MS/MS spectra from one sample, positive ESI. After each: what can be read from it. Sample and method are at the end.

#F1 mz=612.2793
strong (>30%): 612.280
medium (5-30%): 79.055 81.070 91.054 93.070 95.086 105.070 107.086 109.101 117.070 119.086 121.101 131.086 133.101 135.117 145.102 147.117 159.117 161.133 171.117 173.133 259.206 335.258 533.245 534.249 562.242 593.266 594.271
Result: Tentative formulas, best first: C33H42NO10+, score 0.42; C26H47NO13P+, score 0.40; C31H43NNaO10+, score 0.15. Losses from the precursor: H2O to 594.271. Low-mass fragments fit 173.133 C13H17+, 171.117 C13H15+, 161.133 C12H17+, 159.117 C12H15+, 147.117 C11H15+, 145.102 C11H13+, 135.117 C10H15+, 133.101 C10H13+, 131.086 C10H11+, 121.101 C9H13+, 119.086 C9H11+, 117.070 C9H9+, 109.101 C8H13+, 107.086 C8H11+, 105.070 C8H9+, 95.086 C7H11+, 93.070 C7H9+, 91.054 C7H7+, 81.070 C6H9+, 79.055 C6H7+. Often a marker: 91.054 (benzyl or tropylium); isomers are possible. Retention 14.4 min.

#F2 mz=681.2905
strong (>30%): 493.224 495.265 [C32H35N2O3+] 594.284 621.266 649.266 [C37H37N4O7+ (CH4O lost)]
medium (5-30%): 327.078 [C20H11N2O3+] 383.141 [C24H19N2O3+] 439.204 440.207 [C25H30NO6+] 465.230 496.269 501.190 515.207 535.272 551.333 565.259 579.262 [C34H35N4O5+] 589.249 [C37H35NO6+•] 593.275 [C35H37N4O5+ (C3H4O3 lost)] 607.391 608.396 653.299 [C37H41N4O7+ (CO lost)] 663.282 [C38H39N4O7+ (H2O lost)] 663.457
weak (<5%): 237.934 361.215 575.228 [C34H31N4O5+] 654.729
Result: Best ion formula, uncertain: C38H41N4O8+. Retention 14.6 min.

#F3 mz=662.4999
strong (>30%): 79.055 [C6H7+] 81.070 [C6H9+] 91.054 [C7H7+] 93.070 [C7H9+] 95.086 [C7H11+] 107.086 [C8H11+] 327.078 335.259 [C21H35O3+] 383.141 439.204 495.267 551.329
medium (5-30%): 83.086 [C6H11+] 105.070 [C8H9+] 109.101 [C8H13+] 117.070 [C9H9+] 119.086 [C9H11+] 121.101 [C9H13+] 131.086 [C10H11+] 133.101 [C10H13+] 135.117 [C10H15+] 145.101 [C11H13+] 147.117 [C11H15+] 159.117 [C12H15+] 275.200 [C18H27O2+] 447.345 529.389 [C33H53O5+] 607.392
Result: Best ion formula, uncertain: C39H68NO7+. This scan alone may not settle the call. Retention 14.6 min.

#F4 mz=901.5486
strong (>30%): 545.219 [C33H29N4O4+] 605.241 [C35H33N4O6+]
medium (5-30%): 499.213 517.224 529.224 573.214 [C34H29N4O5+] 623.251 [C35H35N4O7+]
weak (<5%): 83.086 458.211 471.224 [C24H31N4O6+] 486.204 489.228 501.236 527.208 535.236 555.204 563.231 622.245 873.557
Result: Likely formula C55H72N4O7 ([M+H]+, ion C55H73N4O7+). Retention 14.2 min.
Possible structures for C55H72N4O7 [M+H]+ (probability): C=Cc1c(C)c2cc3nc(c4c5[nH]c(cc6nc(cc1[nH]2)C(C=O)=C6CC)c(C)c5C(=O)C4(O)C(=O)OC)C(CCC(=O)OCC=C(C)CCCC(C)CCCC(C)CCCC(C)C)C3C (0.30); C=Cc1c(C)c2cc3nc(c4c5[nH]c(cc6nc(cc1[nH]2)C(C=O)=C6CC)c(C)c5C(=O)C4C(=O)OC)C(CCC(=O)OCC=C(C)CCCC(C)CCCC(C)CCCC(C)C)C3(C)O (in silico) (0.03); other (0.67)

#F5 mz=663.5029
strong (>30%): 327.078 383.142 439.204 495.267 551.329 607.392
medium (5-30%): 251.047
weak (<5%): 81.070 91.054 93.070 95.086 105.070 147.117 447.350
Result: Best ion formula, uncertain: C39H68NO7+. The selected precursor is its M+1 isotope peak. Retention 14.6 min.

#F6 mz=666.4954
strong (>30%): 137.060 [C8H9O2+] 277.180 [C17H25O3+] 295.191 [C17H27O4+] 337.274 [C21H37O3+] 613.447 [C38H61O6+ (2 H2O + NH3 lost)]
medium (5-30%): 81.070 [C6H9+] 95.086 [C7H11+] 109.065 [C7H9O+] 111.044 [C6H7O2+] 203.180 [C15H23+] 231.174 [C16H23O+] 249.185 [C16H25O2+] 351.218 [C20H31O5+]
weak (<5%): 107.086 [C8H11+] 119.085 121.101 135.080 147.117 [C11H15+] 161.097 213.164 311.030 447.347 461.798 497.267 588.266 613.351 631.458 648.289
Result: Likely formula C38H64O8 ([M+NH4]+, ion C38H68NO8+). Retention 14.7 min.

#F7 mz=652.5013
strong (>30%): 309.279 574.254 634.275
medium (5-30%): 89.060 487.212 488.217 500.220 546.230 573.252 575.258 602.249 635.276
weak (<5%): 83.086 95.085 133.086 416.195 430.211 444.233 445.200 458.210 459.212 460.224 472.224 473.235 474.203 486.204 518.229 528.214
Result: Best ion formula, uncertain: C34H70NO10+. This scan alone may not settle the call. Some main peaks are unassigned, so the spectrum may be mixed. Retention 14.5 min.

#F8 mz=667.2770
strong (>30%): 517.224 535.236 [C32H31N4O4+] 579.225 [C33H31N4O6+ (C4H8O2 lost)] 621.235 [C35H33N4O7+ (C2H6O lost)] 667.274 [C37H39N4O8+ precursor]
medium (5-30%): 333.204 [C18H27N3O3+•] 561.212 [C33H29N4O5+] 608.261 [C35H36N4O6+•] 623.287 [C36H39N4O6+ (CO2 lost)]
weak (<5%): 75.044 [C3H7O2+] 81.070 [C6H9+] 93.070 95.085 [C7H11+] 107.086 [C8H11+] 311.291 395.168 434.208 466.197 489.229 493.226 501.192 505.183 507.236 551.227 603.229 621.141 622.231 649.271
Result: Best ion formula, uncertain: C37H39N4O8+. This scan alone may not settle the call. Retention 14.3 min.

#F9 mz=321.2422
strong (>30%): 81.070 [C6H9+] 97.065 [C6H9O+] 107.086 [C8H11+] 275.201 [C18H27O2+ (C2H6O lost)]
medium (5-30%): 79.055 [C6H7+] 91.054 [C7H7+] 93.070 [C7H9+] 95.086 [C7H11+] 97.101 [C7H13+] 105.070 [C8H9+] 109.065 [C7H9O+] 109.101 [C8H13+] 117.070 [C9H9+] 119.086 [C9H11+] 121.101 [C9H13+] 125.096 [C8H13O+] 131.086 [C10H11+] 133.102 [C10H13+] 145.101 [C11H13+] 147.117 [C11H15+] 149.096 [C10H13O+] 153.091 [C9H13O2+] 159.117 [C12H15+] 163.112 [C11H15O+] 177.128 [C12H17O+] 257.190 [C18H25O+ (C2H8O2 lost)] 321.242 [C20H33O3+ precursor]
weak (<5%): 171.118 [C13H15+]
Result: A weak lead: FA 18:4;O ethyl ester, C20H32O3, [M+H]+. Retention 14.8 min.

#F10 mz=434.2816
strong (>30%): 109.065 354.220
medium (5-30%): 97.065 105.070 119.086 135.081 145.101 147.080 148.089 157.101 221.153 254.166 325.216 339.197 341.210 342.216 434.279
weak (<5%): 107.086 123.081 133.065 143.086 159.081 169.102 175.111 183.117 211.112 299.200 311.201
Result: Tentative formulas, best first: C27H36N3O2+, score 0.16. Low-mass fragments fit 157.101 C12H13+, 145.101 C11H13+, 135.081 C9H11O+, 119.086 C9H11+, 109.065 C7H9O+, 105.070 C8H9+, 97.065 C6H9O+. Retention 14.4 min.

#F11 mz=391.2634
strong (>30%): 391.264 [C27H35O2+ precursor]
medium (5-30%): 81.070 [C6H9+] 91.054 [C7H7+] 93.070 [C7H9+] 95.049 [C6H7O+] 95.086 [C7H11+] 105.070 [C8H9+] 107.086 [C8H11+] 119.086 [C9H11+] 121.065 [C8H9O+] 121.101 [C9H13+] 131.086 [C10H11+] 133.101 [C10H13+] 135.080 [C9H11O+] 143.085 [C11H11+] 145.101 [C11H13+] 147.117 [C11H15+] 157.102 [C12H13+] 169.101 [C13H13+] 171.117 [C13H15+] 183.117 [C14H15+] 191.143 [C13H19O+] 199.112 [C14H15O+] 205.159 [C14H21O+]
weak (<5%): 149.096 [C10H13O+] 159.117 [C12H15+] 197.133 [C15H17+] 271.205 [C19H27O+]
Result: Best ion formula, uncertain: C27H35O2+. Retention 14.5 min.

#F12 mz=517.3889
strong (>30%): 517.390 [C32H53O5+ precursor]
medium (5-30%): 79.055 [C6H7+] 81.070 [C6H9+] 91.054 [C7H7+] 93.070 [C7H9+] 95.086 [C7H11+] 105.070 [C8H9+] 107.086 [C8H11+] 109.101 [C8H13+] 119.085 [C9H11+] 121.101 [C9H13+] 131.086 [C10H11+] 133.102 [C10H13+] 135.117 [C10H15+] 145.101 [C11H13+] 147.117 [C11H15+] 157.101 [C12H13+] 159.117 [C12H15+] 161.132 [C12H17+] 173.133 [C13H17+] 250.063 306.123 343.226 [C22H31O3+] 362.188 418.252 425.342 [C29H45O2+ (C3H8O3 lost)] 474.313 499.378 [C32H51O4+ (H2O lost)]
Result: Best ion formula, uncertain: C32H53O5+. Retention 14.2 min.

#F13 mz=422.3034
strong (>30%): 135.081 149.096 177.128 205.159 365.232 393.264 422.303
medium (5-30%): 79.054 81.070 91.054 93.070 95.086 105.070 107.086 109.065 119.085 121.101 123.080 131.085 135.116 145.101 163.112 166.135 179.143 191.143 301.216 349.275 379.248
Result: Tentative formulas, best first: C21H45NO5P+, score 0.14. Low-mass fragments fit 163.112 C11H15O+, 149.096 C10H13O+, 145.101 C11H13+, 135.081 C9H11O+, 131.085 C10H11+, 123.080 C8H11O+, 121.101 C9H13+, 119.085 C9H11+, 109.065 C7H9O+, 107.086 C8H11+, 105.070 C8H9+, 95.086 C7H11+, 93.070 C7H9+, 91.054 C7H7+, 81.070 C6H9+, 79.054 C6H7+. Retention 14.1 min.

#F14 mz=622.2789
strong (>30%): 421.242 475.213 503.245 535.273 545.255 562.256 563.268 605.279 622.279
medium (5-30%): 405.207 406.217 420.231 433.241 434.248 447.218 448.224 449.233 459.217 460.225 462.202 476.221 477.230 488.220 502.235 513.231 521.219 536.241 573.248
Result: Losses from the precursor: C6H10O4 to 476.221, C6H10O5 to 460.225. Retention 14.8 min.

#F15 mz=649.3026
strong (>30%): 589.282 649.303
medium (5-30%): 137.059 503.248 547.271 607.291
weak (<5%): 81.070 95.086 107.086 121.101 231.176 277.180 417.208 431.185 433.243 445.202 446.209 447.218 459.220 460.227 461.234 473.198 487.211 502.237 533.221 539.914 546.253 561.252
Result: Losses from the precursor: C2H2O to 607.291, C2H4O2 to 589.282. Retention 14.6 min.

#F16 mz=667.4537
strong (>30%): 137.060 [C8H9O2+] 295.189 [C15H28NaO4+] 614.451 [C36H63NaO6+•] 667.456 [C39H64NaO7+ precursor]
medium (5-30%): 81.070 [C6H9+] 93.070 [C7H9+] 95.086 [C7H11+] 105.070 [C8H9+] 109.101 [C8H13+] 111.044 [C6H7O2+] 121.101 [C9H13+] 138.063 147.117 [C11H15+] 161.097 [C11H13O+] 231.175 [C16H23O+] 277.180 [C17H25O3+] 296.195 333.203 [C18H30NaO4+] 337.273 338.278 351.217 [C20H31O5+] 352.222 613.451
weak (<5%): 107.086 [C8H11+] 135.117 [C10H15+] 161.134 [C12H17+] 249.186 [C16H25O2+] 278.182
Result: Best ion formula, uncertain: C39H64NaO7+. Retention 14.6 min.

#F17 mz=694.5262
strong (>30%): 79.055 [C6H7+] 81.070 [C6H9+] 91.054 [C7H7+] 93.070 [C7H9+] 95.086 [C7H11+] 105.070 [C8H9+] 107.086 [C8H11+] 109.101 [C8H13+] 119.086 [C9H11+] 121.101 [C9H13+] 229.144 [C12H21O4+] 275.201 [C18H27O2+] 335.258 [C21H35O3+] 529.389
medium (5-30%): 83.086 [C6H11+] 95.049 [C6H7O+] 97.065 [C6H9O+] 131.085 [C10H11+] 133.101 [C10H13+] 135.117 [C10H15+] 145.101 [C11H13+] 147.117 [C11H15+] 149.132 [C11H17+] 159.117 [C12H15+] 173.133 [C13H17+] 489.358 [C30H49O5+] 569.418 609.451 [C39H61O5+ (CH11NO3 lost)]
Result: Best ion formula, uncertain: C40H72NO8+. This scan alone may not settle the call. Retention 14.3 min.

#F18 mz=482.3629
strong (>30%): 97.065 [C6H9O+] 124.076 [C7H10NO+] 136.076 [C8H10NO+] 222.149 [C13H20NO2+]
medium (5-30%): 79.054 [C6H7+] 98.097 [C6H12N+] 108.081 [C7H10N+] 122.060 [C7H8NO+] 204.138 [C13H18NO+]
weak (<5%): 81.070 [C6H9+] 97.085
Result: Best ion formula, uncertain: C31H48NO3+. Another ion of the same compound would help confirm this. Retention 14.5 min.

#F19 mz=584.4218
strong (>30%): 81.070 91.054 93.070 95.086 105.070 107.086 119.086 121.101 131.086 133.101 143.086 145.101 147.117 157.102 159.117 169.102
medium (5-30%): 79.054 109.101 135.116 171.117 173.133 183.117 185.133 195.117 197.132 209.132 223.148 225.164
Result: Tentative formulas, best first: C38H54N3O2+, score 0.24. Low-mass fragments fit 173.133 C13H17+, 171.117 C13H15+, 169.102 C13H13+, 159.117 C12H15+, 157.102 C12H13+, 147.117 C11H15+, 145.101 C11H13+, 143.086 C11H11+, 135.116 C10H15+, 133.101 C10H13+, 131.086 C10H11+, 121.101 C9H13+, 119.086 C9H11+, 109.101 C8H13+, 107.086 C8H11+, 105.070 C8H9+, 95.086 C7H11+, 93.070 C7H9+, 91.054 C7H7+, 81.070 C6H9+, 79.054 C6H7+. Often a marker: 91.054 (benzyl or tropylium); isomers are possible. Retention 14.3 min.

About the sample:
Species named by the depositors: Solanum lycopersicum
MS platform: Q Exactive
Extract: methanol-water (1:1)
Method: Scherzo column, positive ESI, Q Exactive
Material: soil
Dataset: Tomato Endophyte Positive Mode
